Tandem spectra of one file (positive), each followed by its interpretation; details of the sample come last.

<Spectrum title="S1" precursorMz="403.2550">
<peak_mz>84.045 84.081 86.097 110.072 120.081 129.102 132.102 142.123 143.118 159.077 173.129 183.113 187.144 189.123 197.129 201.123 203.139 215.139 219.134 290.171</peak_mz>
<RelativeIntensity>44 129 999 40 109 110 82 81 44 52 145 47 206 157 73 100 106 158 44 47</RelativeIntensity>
<assignment>"C4H6NO+" "C5H10N+" "C5H12N+" "C5H8N3+" "" "" "C6H14NO2+" "C8H16NO+" "C7H15N2O+" "C6H11N2O3+" "C8H17N2O2+" "C9H15N2O2+" "C9H19N2O2+" "C8H17N2O3+" "C10H17N2O2+" "C9H17N2O3+" "C9H19N2O3+" "C10H19N2O3+" "C9H19N2O4+" "C12H24N3O5+"</assignment>
</Spectrum>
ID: Tentative composition C18H35N4O6+. RT = 3.7 min

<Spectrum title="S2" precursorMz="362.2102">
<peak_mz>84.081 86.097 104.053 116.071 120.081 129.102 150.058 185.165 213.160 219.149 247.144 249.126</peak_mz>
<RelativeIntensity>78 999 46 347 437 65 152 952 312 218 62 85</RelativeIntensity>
<assignment>"C5H10N+" "C5H12N+" "C4H10NS+" "C5H10NO2+" "" "" "C5H12NO2S+" "C10H21N2O+" "C11H21N2O2+" "C13H19N2O+" "C14H19N2O2+" "C10H21N2O3S+"</assignment>
</Spectrum>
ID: Tentatively Leu-Val-Met, CSCCC(NC(=O)C(NC(=O)C(N)CC(C)C)C(C)C)C(=O)O or a related isomer (C16H31N3O4S, [M+H]+). RT = 3.7 min

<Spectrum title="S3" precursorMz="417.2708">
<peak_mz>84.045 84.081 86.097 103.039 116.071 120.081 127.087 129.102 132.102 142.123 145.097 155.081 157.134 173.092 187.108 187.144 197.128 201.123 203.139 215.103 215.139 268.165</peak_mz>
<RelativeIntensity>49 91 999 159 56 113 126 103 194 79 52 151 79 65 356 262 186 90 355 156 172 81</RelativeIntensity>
<assignment>"C4H6NO+" "C5H10N+" "C5H12N+" "C4H7O3+" "C5H10NO2+" "" "C6H11N2O+" "" "C6H14NO2+" "C8H16NO+" "C6H13N2O2+" "C7H11N2O2+" "C8H17N2O+" "C7H13N2O3+" "C8H15N2O3+" "C9H19N2O2+" "C10H17N2O2+" "C9H17N2O3+" "C9H19N2O3+" "C9H15N2O4+" "C10H19N2O3+" "C13H22N3O3+"</assignment>
</Spectrum>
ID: Likely formula C19H36N4O6 ([M+H]+, ion C19H37N4O6+). RT = 3.7 min

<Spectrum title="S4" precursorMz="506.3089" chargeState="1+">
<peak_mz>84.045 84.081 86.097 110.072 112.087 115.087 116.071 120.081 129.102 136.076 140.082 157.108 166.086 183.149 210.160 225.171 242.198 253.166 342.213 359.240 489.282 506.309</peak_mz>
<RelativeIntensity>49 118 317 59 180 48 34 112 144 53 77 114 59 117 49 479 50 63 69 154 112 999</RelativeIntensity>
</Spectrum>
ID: Ranked ion formulas (unconfirmed): C24H40N7O5+, score 0.11. Neutral losses: NH3 to 489.282. Small ions: 157.108 C6H13N4O+, 140.082 C6H10N3O+, 136.076 C8H10NO+, 116.071 C5H10NO2+, 115.087 C5H11N2O+, 112.087 C5H10N3+, 110.072 C5H8N3+, 86.097 C5H12N+, 84.081 C5H10N+, 84.045 C4H6NO+. Commonly read as 86.097 (leucine or isoleucine immonium), 84.081 (lysine or pipecolate immonium), though other structures fit. RT = 3.7 min

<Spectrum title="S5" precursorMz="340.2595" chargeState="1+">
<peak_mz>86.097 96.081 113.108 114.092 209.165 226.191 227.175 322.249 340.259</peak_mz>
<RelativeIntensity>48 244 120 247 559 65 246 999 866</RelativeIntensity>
<assignment>"C5H12N+" "C6H10N+" "C6H13N2+" "C6H12NO+" "C12H21N2O+" "C12H24N3O+" "C12H23N2O2+" "C18H32N3O2+ loss of H2O" "C18H34N3O3+ (precursor)"</assignment>
</Spectrum>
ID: Likely O=C1CCCCCNC(=O)CCCCCNC(=O)CCCCCN1 (C18H33N3O3, [M+H]+). Class: Lactams. RT = 3.7 min.
Chance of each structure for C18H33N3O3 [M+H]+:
O=C1CCCCCNC(=O)CCCCCNC(=O)CCCCCN1 75%
none of these 25%

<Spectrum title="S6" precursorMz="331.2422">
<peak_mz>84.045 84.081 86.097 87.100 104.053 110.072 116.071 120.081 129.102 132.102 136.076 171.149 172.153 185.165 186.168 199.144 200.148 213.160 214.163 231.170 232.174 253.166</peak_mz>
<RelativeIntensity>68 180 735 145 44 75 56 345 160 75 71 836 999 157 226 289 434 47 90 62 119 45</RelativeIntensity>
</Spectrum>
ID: Small ions: 171.149 C9H19N2O+, 132.102 C6H14NO2+, 116.071 C5H10NO2+, 110.072 C5H8N3+, 86.097 C5H12N+, 84.081 C5H10N+, 84.045 C4H6NO+. Commonly read as 86.097 (leucine or isoleucine immonium), 84.081 (lysine or pipecolate immonium), though other structures fit. RT = 3.7 min

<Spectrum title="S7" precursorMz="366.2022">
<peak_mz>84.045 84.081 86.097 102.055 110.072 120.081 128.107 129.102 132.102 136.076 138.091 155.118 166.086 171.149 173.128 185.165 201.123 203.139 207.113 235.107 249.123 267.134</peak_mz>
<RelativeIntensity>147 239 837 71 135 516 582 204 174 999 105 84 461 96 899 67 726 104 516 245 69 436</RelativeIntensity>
<assignment>"C4H6NO+" "C5H10N+" "C5H12N+" "C4H8NO2+" "C5H8N3+" "" "C7H14NO+" "" "C6H14NO2+" "C8H10NO+" "C8H12NO+" "C8H15N2O+" "C9H12NO2+" "C9H19N2O+" "C8H17N2O2+" "C10H21N2O+" "C9H17N2O3+" "C9H19N2O3+" "C11H15N2O2+" "C12H15N2O3+" "C13H17N2O3+" "C13H19N2O4+ loss of C5H9NO"</assignment>
</Spectrum>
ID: Tentatively Thr-Val-Phe, CC(C)C(NC(=O)C(N)C(C)O)C(=O)NC(Cc1ccccc1)C(=O)O or a related isomer (C18H27N3O5, [M+H]+). Class: Polypeptides. RT = 3.8 min.
Chance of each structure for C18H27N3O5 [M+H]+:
Thr-Val-Phe, CC(C)C(NC(=O)C(N)C(C)O)C(=O)NC(Cc1ccccc1)C(=O)O 55%
Val-Thr-Phe, CC(C)C(N)C(=O)NC(C(=O)NC(Cc1ccccc1)C(=O)O)C(C)O 3%
none of these 42%

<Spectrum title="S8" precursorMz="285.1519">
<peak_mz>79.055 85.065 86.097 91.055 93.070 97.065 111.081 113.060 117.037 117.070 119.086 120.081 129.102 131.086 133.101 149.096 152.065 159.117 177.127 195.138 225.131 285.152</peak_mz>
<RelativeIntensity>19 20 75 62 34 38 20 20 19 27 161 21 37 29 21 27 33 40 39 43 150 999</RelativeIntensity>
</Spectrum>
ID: Neutral losses: C2H4O2 to 225.131. Small ions: 149.096 C10H13O+, 133.101 C10H13+, 119.086 C9H11+, 113.060 C6H9O2+, 111.081 C7H11O+, 97.065 C6H9O+, 93.070 C7H9+, 91.055 C7H7+, 86.097 C5H12N+, 85.065 C5H9O+, 79.055 C6H7+. Commonly read as 91.055 (benzyl or tropylium), 86.097 (leucine or isoleucine immonium), though other structures fit. RT = 3.8 min

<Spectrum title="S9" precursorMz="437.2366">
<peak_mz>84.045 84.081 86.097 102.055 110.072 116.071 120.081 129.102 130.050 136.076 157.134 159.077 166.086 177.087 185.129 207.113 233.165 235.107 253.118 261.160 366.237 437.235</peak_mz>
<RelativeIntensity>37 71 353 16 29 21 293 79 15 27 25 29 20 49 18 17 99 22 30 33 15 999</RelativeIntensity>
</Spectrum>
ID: Ranked ion formulas (unconfirmed): C19H34N4NaO6+, score 0.12. Small ions: 159.077 C6H11N2O3+, 157.134 C8H17N2O+, 136.076 C8H10NO+, 116.071 C5H10NO2+, 110.072 C5H8N3+, 86.097 C5H12N+, 84.081 C5H10N+, 84.045 C4H6NO+. Commonly read as 86.097 (leucine or isoleucine immonium), 84.081 (lysine or pipecolate immonium), though other structures fit. RT = 3.8 min

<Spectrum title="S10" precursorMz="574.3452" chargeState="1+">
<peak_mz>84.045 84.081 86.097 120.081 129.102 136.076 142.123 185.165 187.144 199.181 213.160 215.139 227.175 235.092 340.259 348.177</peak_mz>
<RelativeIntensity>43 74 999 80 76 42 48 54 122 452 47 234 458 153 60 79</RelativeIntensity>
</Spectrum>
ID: Small ions: 86.097 C5H12N+, 84.081 C5H10N+. Commonly read as 86.097 (leucine or isoleucine immonium), though other structures fit. RT = 3.8 min

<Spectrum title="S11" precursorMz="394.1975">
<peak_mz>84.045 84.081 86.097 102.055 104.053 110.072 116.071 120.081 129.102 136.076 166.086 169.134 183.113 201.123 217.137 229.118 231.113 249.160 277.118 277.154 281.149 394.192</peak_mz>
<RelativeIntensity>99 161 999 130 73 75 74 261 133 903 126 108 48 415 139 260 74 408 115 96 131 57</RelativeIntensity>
<assignment>"C4H6NO+" "C5H10N+" "C5H12N+" "C4H8NO2+" "" "C5H8N3+" "C5H10NO2+" "" "" "C8H10NO+" "C9H12NO2+" "C9H17N2O+" "C9H15N2O2+" "C9H17N2O3+" "" "C10H17N2O4+" "C13H15N2O2+" "C14H21N2O2+" "" "" "C14H21N2O4+" ""</assignment>
</Spectrum>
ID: Tentatively Glu-Val-Phe, CC(C)C(NC(=O)C(N)CCC(=O)O)C(=O)NC(Cc1ccccc1)C(=O)O or a related isomer (C19H27N3O6, [M+H]+). RT = 3.8 min

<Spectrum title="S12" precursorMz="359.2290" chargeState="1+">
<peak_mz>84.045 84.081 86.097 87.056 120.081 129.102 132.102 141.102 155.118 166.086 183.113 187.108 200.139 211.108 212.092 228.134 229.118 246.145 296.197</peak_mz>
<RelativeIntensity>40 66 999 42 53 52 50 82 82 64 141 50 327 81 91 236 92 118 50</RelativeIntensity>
<assignment>"C4H6NO+" "C5H10N+" "C5H12N+" "C3H7N2O+" "" "" "C6H14NO2+" "C7H13N2O+" "C8H15N2O+" "C9H12NO2+" "C9H15N2O2+" "C8H15N2O3+" "C9H18N3O2+" "C10H15N2O3+" "C10H14NO4+" "C10H18N3O3+" "C10H17N2O4+" "C10H20N3O4+" "C15H26N3O3+ loss of CH5NO2"</assignment>
</Spectrum>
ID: Tentatively Leu-Asn-Ile, CCC(C)C(NC(=O)C(CC(N)=O)NC(=O)C(N)CC(C)C)C(=O)O or a related isomer (C16H30N4O5, [M+H]+). RT = 3.8 min.
Chance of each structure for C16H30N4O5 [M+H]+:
Leu-Asn-Ile, CCC(C)C(NC(=O)C(CC(N)=O)NC(=O)C(N)CC(C)C)C(=O)O 17%
Ile-Asn-Ile, CCC(C)C(N)C(=O)NC(CC(N)=O)C(=O)NC(C(=O)O)C(C)CC 12%
Ile-Asn-Leu, CCC(C)C(N)C(=O)NC(CC(N)=O)C(=O)NC(CC(C)C)C(=O)O 7%
Leu-Asn-Leu, CC(C)CC(N)C(=O)NC(CC(N)=O)C(=O)NC(CC(C)C)C(=O)O 6%
none of these 58%

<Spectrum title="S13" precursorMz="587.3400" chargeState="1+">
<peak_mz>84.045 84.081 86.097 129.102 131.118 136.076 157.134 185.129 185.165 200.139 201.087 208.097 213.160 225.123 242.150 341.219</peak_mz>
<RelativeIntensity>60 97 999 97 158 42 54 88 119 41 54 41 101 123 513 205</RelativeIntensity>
<assignment>"C4H6NO+" "C5H10N+" "C5H12N+" "" "C6H15N2O+" "C8H10NO+" "C8H17N2O+" "C9H17N2O2+" "C10H21N2O+" "C9H18N3O2+" "C8H13N2O4+" "C11H14NO3+" "C11H21N2O2+" "C11H17N2O3+" "C11H20N3O3+" ""</assignment>
</Spectrum>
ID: Tentative composition C26H47N6O9+. This spectrum alone may not be enough to confirm it. RT = 3.9 min

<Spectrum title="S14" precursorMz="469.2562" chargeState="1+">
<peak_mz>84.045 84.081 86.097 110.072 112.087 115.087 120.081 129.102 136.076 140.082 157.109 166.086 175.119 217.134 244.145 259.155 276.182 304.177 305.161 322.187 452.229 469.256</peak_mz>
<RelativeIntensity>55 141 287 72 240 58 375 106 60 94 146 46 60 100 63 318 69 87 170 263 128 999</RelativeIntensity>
<assignment>"C4H6NO+" "C5H10N+" "C5H12N+" "C5H8N3+" "C5H10N3+" "C5H11N2O+" "" "" "C8H10NO+" "C6H10N3O+" "C6H13N4O+" "C9H12NO2+" "C6H15N4O2+" "C13H17N2O+" "C14H18N3O+" "C14H19N4O+" "C14H22N5O+" "C15H22N5O2+" "C15H21N4O3+" "C15H24N5O3+" "C24H30N5O4+ loss of NH3" "C24H33N6O4+ (precursor)"</assignment>
</Spectrum>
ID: Tentatively Arg-Phe-Phe, NC(N)=NCCCC(N)C(=O)NC(Cc1ccccc1)C(=O)NC(Cc1ccccc1)C(=O)O or a related isomer (C24H32N6O4, [M+H]+). Class: Polypeptides. RT = 3.9 min.
Chance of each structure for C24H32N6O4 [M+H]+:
Arg-Phe-Phe, NC(N)=NCCCC(N)C(=O)NC(Cc1ccccc1)C(=O)NC(Cc1ccccc1)C(=O)O 51%
Phe-Arg-Phe, NC(N)=NCCCC(NC(=O)C(N)Cc1ccccc1)C(=O)NC(Cc1ccccc1)C(=O)O 13%
none of these 36%

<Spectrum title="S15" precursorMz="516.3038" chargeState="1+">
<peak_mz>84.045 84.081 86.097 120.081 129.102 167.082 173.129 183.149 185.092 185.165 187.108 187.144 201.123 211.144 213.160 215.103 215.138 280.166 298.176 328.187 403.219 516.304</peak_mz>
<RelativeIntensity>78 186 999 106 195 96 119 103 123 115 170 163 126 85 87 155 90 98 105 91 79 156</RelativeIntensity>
<assignment>"C4H6NO+" "C5H10N+" "C5H12N+" "" "" "C8H11N2O2+" "C8H17N2O2+" "C10H19N2O+" "C8H13N2O3+" "C10H21N2O+" "C8H15N2O3+" "C9H19N2O2+" "C9H17N2O3+" "C11H19N2O2+" "C11H21N2O2+" "C9H15N2O4+" "" "C14H22N3O3+" "C14H24N3O4+" "C15H26N3O5+" "C17H31N4O7+" "C23H42N5O8+ (precursor)"</assignment>
</Spectrum>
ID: Tentative composition C23H42N5O8+. A better scan would help confirm this. RT = 3.9 min

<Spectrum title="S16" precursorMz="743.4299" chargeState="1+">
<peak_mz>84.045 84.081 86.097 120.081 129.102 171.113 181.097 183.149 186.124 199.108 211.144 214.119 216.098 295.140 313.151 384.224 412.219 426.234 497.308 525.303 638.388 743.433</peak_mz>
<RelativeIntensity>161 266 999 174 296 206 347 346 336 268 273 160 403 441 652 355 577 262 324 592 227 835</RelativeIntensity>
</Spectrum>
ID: Small ions: 171.113 C8H15N2O2+, 86.097 C5H12N+, 84.081 C5H10N+, 84.045 C4H6NO+. Commonly read as 86.097 (leucine or isoleucine immonium), 84.081 (lysine or pipecolate immonium), 84.045 (glutamate or glutamine fragment), though other structures fit. RT = 3.9 min

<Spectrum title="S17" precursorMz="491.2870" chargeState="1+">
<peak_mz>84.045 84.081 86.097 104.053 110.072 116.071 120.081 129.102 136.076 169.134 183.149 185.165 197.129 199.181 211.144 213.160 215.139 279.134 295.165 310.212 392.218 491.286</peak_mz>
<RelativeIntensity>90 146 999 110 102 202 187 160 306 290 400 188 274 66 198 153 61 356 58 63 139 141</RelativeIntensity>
<assignment>"C4H6NO+" "C5H10N+" "C5H12N+" "" "C5H8N3+" "C5H10NO2+" "" "" "C8H10NO+" "C9H17N2O+" "C10H19N2O+" "C10H21N2O+" "C10H17N2O2+" "C11H23N2O+" "C11H19N2O2+" "C11H21N2O2+" "C10H19N2O3+" "C14H19N2O4+" "C15H23N2O4+" "C16H28N3O3+" "C20H30N3O5+ loss of C5H9NO" "C25H39N4O6+ (precursor)"</assignment>
</Spectrum>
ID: Likely formula C25H38N4O6 ([M+H]+, ion C25H39N4O6+). RT = 4.0 min

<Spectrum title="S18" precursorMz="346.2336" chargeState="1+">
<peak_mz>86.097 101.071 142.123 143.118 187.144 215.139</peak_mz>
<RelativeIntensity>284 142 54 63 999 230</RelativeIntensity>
<assignment>"C5H12N+" "C4H9N2O+" "C8H16NO+" "C7H15N2O+" "C9H19N2O2+" "C10H19N2O3+"</assignment>
</Spectrum>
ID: Tentatively Thr-Leu-Ile, CCC(C)C(NC(=O)C(CC(C)C)NC(=O)C(N)C(C)O)C(=O)O or a related isomer (C16H31N3O5, [M+H]+). RT = 4.0 min.
Chance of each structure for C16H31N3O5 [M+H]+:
Thr-Ile-Ile, CCC(C)C(NC(=O)C(NC(=O)C(N)C(C)O)C(C)CC)C(=O)O 13%
Thr-Ile-Leu, CCC(C)C(NC(=O)C(N)C(C)O)C(=O)NC(CC(C)C)C(=O)O 7%
Thr-Leu-Ile, CCC(C)C(NC(=O)C(CC(C)C)NC(=O)C(N)C(C)O)C(=O)O 5%
none of these 75%

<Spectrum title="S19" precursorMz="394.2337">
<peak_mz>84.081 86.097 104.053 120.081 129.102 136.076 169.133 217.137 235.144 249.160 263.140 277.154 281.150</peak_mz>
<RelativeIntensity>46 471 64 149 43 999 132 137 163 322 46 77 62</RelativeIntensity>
<assignment>"C5H10N+" "C5H12N+" "" "" "" "C8H10NO+" "C9H17N2O+" "" "C13H19N2O2+" "C14H21N2O2+" "C14H19N2O3+" "" "C14H21N2O4+"</assignment>
</Spectrum>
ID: Tentatively Tyr-Leu-Val, CC(C)CC(NC(=O)C(N)Cc1ccc(O)cc1)C(=O)NC(C(=O)O)C(C)C or a related isomer (C20H31N3O5, [M+H]+). RT = 4.0 min.
Chance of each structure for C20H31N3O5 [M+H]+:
Tyr-Leu-Val, CC(C)CC(NC(=O)C(N)Cc1ccc(O)cc1)C(=O)NC(C(=O)O)C(C)C 35%
Tyr-Ile-Val, CCC(C)C(NC(=O)C(N)Cc1ccc(O)cc1)C(=O)NC(C(=O)O)C(C)C 5%
Tyr-Val-Leu, CC(C)CC(NC(=O)C(NC(=O)C(N)Cc1ccc(O)cc1)C(C)C)C(=O)O 4%
none of these 56%

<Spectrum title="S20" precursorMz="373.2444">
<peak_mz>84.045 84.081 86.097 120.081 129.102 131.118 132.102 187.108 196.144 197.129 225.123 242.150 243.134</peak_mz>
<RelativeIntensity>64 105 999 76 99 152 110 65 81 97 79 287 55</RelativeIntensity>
<assignment>"C4H6NO+" "C5H10N+" "C5H12N+" "" "" "C6H15N2O+" "C6H14NO2+" "C8H15N2O3+" "C10H18N3O+" "C10H17N2O2+" "C11H17N2O3+" "C11H20N3O3+" "C11H19N2O4+"</assignment>
</Spectrum>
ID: Tentatively Gln-Leu-Ile, CCC(C)C(NC(=O)C(CC(C)C)NC(=O)C(N)CCC(N)=O)C(=O)O or a related isomer (C17H32N4O5, [M+H]+). RT = 4.0 min

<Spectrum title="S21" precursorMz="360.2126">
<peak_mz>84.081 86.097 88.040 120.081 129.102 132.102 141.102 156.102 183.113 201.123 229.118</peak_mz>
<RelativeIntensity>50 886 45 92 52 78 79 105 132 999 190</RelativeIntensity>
<assignment>"C5H10N+" "C5H12N+" "C3H6NO2+" "" "" "C6H14NO2+" "C7H13N2O+" "C8H14NO2+" "C9H15N2O2+" "C9H17N2O3+" "C10H17N2O4+"</assignment>
</Spectrum>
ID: Tentatively Asp-Leu-Ile, CCC(C)C(NC(=O)C(CC(C)C)NC(=O)C(N)CC(=O)O)C(=O)O or a related isomer (C16H29N3O6, [M+H]+). RT = 4.0 min.
Chance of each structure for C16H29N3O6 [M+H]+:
Asp-Ile-Ile, CCC(C)C(NC(=O)C(NC(=O)C(N)CC(=O)O)C(C)CC)C(=O)O 11%
Asp-Leu-Ile, CCC(C)C(NC(=O)C(CC(C)C)NC(=O)C(N)CC(=O)O)C(=O)O 8%
Asp-Leu-Leu, CC(C)CC(NC(=O)C(CC(C)C)NC(=O)C(N)CC(=O)O)C(=O)O 7%
Asp-Ile-Leu, CCC(C)C(NC(=O)C(N)CC(=O)O)C(=O)NC(CC(C)C)C(=O)O 7%
none of these 67%

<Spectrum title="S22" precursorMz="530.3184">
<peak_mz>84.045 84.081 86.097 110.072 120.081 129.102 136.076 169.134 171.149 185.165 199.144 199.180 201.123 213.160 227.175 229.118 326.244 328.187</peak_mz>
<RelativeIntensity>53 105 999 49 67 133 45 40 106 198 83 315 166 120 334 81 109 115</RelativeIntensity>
<assignment>"C4H6NO+" "C5H10N+" "C5H12N+" "C5H8N3+" "" "" "C8H10NO+" "C9H17N2O+" "C9H19N2O+" "C10H21N2O+" "C10H19N2O2+" "C11H23N2O+" "C9H17N2O3+" "C11H21N2O2+" "C12H23N2O2+" "C10H17N2O4+" "C17H32N3O3+" "C15H26N3O5+"</assignment>
</Spectrum>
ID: Tentative composition C24H44N5O8+. RT = 4.0 min

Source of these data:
Species named by the depositors: Lingulodinium
Instrument: Q Exactive
Method: positive mode
Material: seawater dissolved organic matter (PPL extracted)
Setting: coastal pier, red tide bloom
Title: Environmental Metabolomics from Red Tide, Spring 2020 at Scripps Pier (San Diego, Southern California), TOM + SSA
